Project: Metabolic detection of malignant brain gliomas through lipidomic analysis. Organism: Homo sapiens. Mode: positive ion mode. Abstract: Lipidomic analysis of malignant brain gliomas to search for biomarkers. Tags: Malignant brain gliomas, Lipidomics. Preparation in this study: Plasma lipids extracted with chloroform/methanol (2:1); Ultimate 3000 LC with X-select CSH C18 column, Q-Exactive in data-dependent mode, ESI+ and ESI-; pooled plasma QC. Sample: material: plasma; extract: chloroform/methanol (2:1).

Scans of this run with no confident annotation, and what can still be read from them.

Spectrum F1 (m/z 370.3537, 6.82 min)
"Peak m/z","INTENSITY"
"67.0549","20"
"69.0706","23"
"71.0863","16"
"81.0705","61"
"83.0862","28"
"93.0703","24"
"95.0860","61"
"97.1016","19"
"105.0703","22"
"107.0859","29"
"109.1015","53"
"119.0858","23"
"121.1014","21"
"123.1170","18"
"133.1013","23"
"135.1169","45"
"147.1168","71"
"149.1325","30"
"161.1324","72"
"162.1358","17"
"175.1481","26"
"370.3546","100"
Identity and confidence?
The ion is C27H45+. Class: Steroids and steroid derivatives. The selected precursor is its M+1 isotope peak.

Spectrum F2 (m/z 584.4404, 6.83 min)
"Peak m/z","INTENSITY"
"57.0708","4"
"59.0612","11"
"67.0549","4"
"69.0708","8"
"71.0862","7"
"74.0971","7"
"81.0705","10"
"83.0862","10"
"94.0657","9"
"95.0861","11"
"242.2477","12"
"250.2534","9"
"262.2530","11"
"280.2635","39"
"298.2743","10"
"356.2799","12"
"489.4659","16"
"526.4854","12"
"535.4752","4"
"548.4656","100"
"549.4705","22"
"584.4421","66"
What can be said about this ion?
Precursor loses HCl to 548.4656. Small ions: 95.0861 C7H11+, 94.0657 C6H8N+, 83.0862 C6H11+, 81.0705 C6H9+, 74.0971 C4H12N+, 71.0862 C5H11+, 69.0708 C5H9+, 59.0612 C2H7N2+.

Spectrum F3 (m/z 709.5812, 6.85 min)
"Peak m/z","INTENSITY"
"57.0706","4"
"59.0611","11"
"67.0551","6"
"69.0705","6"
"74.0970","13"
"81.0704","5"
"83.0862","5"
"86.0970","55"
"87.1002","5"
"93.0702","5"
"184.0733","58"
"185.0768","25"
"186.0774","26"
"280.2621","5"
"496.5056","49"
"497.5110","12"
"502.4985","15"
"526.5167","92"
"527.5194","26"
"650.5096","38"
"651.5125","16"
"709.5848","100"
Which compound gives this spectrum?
Precursor loses C3H9N to 650.5096. Small ions: 93.0702 C7H9+, 86.0970 C5H12N+, 83.0862 C6H11+, 81.0704 C6H9+, 74.0970 C4H12N+, 69.0705 C5H9+, 67.0551 C5H7+, 59.0611 C2H7N2+.

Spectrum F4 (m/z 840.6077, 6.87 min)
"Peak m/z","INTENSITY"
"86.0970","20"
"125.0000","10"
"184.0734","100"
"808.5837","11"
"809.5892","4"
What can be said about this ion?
Best ion formula, uncertain: C47H87NO9P+.
Peak formulas, by exact mass: m/z 86.0970 C5H12N+; m/z 125.0000 C2H6O4P+; m/z 808.5837 C46H83NO8P+

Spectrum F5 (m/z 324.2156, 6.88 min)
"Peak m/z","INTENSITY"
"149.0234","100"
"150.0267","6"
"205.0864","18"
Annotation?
[M+NH4]+ of C18H26O4; a weak lead is 2-O-(3-methylbutyl) 1-O-pentyl benzene-1,2-dicarboxylate, CCCCCOC(=O)c1ccccc1C(=O)OCCC(C)C or something close to it. Class: Benzene and substituted derivatives.
Peak formulas, by exact mass: m/z 149.0234 C8H5O3+

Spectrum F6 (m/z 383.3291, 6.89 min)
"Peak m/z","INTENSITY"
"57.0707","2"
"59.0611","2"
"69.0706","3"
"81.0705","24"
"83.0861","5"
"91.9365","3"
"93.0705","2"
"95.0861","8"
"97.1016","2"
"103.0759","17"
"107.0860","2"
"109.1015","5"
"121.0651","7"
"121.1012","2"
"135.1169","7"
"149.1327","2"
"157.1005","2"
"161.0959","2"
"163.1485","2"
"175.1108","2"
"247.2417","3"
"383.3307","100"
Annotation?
Likely formula C27H42O ([M+H]+, ion C27H43O+). This scan alone may not settle the call.
Peak formulas, by exact mass: m/z 57.0707 C4H9+; m/z 69.0706 C5H9+; m/z 81.0705 C6H9+; m/z 83.0861 C6H11+; m/z 93.0705 C7H9+; m/z 95.0861 C7H11+; m/z 97.1016 C7H13+; m/z 107.0860 C8H11+; m/z 109.1015 C8H13+; m/z 121.0651 C8H9O+; m/z 121.1012 C9H13+; m/z 135.1169 C10H15+; m/z 149.1327 C11H17+; m/z 161.0959 C11H13O+; m/z 163.1485 C12H19+; m/z 247.2417 C18H31+; m/z 383.3307 C27H43O+ precursor
Candidates for C27H42O [M+H]+, with the chance of each: CC(C)CCCC(C)C1CCC2C3CC=C4CC(=O)C=CC4(C)C3CCC12C (in silico) (15%); CC(C)CCCC(C)C1CCC2C3CCC4=CC=CC(=O)C4(C)C3CCC12C (4%); CC(C)CCCC(C)C1CCC2C3CC(=O)C4=CC=CCC4(C)C3CCC12C (4%); CC(C)CCCC(C)C1CCC2C3CC=C4C(=O)C=CCC4(C)C3CCC12C (3%); something else (74%)

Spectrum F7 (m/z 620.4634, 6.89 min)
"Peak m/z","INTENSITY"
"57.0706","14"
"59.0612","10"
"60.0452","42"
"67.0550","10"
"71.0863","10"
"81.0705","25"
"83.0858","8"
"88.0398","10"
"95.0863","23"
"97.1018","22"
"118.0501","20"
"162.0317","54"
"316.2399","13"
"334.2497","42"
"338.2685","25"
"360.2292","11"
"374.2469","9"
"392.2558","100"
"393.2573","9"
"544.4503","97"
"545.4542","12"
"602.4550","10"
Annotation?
Small ions: 118.0501 C4H8NO3+, 97.1018 C7H13+, 95.0863 C7H11+, 88.0398 C3H6NO2+, 83.0858 C6H11+, 81.0705 C6H9+, 71.0863 C5H11+, 67.0550 C5H7+, 60.0452 C2H6NO+, 59.0612 C2H7N2+, 57.0706 C4H9+.

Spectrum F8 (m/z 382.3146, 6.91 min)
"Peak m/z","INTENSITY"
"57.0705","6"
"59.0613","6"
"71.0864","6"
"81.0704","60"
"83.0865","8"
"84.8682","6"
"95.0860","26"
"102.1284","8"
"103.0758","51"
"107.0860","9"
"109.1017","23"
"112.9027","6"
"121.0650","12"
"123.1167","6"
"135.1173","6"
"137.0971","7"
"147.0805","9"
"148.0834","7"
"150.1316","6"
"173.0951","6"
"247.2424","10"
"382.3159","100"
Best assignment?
Small ions: 137.0971 C9H13O+, 135.1173 C10H15+, 123.1167 C9H15+, 109.1017 C8H13+, 107.0860 C8H11+, 102.1284 C6H16N+, 95.0860 C7H11+, 83.0865 C6H11+, 81.0704 C6H9+, 71.0864 C5H11+, 59.0613 C2H7N2+, 57.0705 C4H9+.
